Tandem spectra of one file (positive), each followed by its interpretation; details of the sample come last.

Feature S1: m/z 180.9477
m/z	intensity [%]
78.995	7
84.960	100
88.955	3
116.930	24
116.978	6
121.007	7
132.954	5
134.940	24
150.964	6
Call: Reads as inorganic or metal-containing ion. It comes off at 24.1 min.

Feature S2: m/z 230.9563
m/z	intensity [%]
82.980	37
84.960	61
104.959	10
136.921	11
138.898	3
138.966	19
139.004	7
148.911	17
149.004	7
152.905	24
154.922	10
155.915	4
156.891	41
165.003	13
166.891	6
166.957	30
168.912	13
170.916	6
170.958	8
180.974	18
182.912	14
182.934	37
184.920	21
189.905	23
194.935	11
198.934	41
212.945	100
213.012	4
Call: Losses from the precursor: H2O to 212.945, 2 H2O to 194.935. It comes off at 24.1 min.

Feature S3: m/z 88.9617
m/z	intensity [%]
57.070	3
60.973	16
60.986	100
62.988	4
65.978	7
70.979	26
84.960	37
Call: Reads as inorganic or metal-containing ion. It comes off at 24.1 min.

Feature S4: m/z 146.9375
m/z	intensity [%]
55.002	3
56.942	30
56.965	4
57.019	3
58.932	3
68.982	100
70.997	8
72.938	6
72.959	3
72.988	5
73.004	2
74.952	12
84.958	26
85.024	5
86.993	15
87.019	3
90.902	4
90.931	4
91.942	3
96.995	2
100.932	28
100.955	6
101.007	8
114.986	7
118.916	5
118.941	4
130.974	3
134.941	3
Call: Reads as inorganic or metal-containing ion. It comes off at 24.4 min.

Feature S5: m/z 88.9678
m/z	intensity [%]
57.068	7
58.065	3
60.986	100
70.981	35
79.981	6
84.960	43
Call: Reads as inorganic or metal-containing ion. It comes off at 25.0 min.

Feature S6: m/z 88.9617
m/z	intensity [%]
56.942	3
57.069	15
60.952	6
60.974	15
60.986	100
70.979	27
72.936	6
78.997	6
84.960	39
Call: Reads as inorganic or metal-containing ion. It comes off at 23.5 min.

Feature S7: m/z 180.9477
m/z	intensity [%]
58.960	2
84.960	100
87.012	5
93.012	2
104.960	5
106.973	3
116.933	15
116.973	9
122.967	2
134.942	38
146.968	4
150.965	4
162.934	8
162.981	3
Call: Reads as inorganic or metal-containing ion. It comes off at 23.6 min.

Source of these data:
Source: Mus musculus
Acquired on: 6545 Q-TOF LC/MS
Sample: health: ARDS model; material: bronchoalveolar lavage fluid; latitude and longitude as deposited: 40.00 N, 83.02 W; extract: chloroform-methanol-water (1:3:1); treatment: LPS ARDS plus IL4 engineered EVs
Dataset: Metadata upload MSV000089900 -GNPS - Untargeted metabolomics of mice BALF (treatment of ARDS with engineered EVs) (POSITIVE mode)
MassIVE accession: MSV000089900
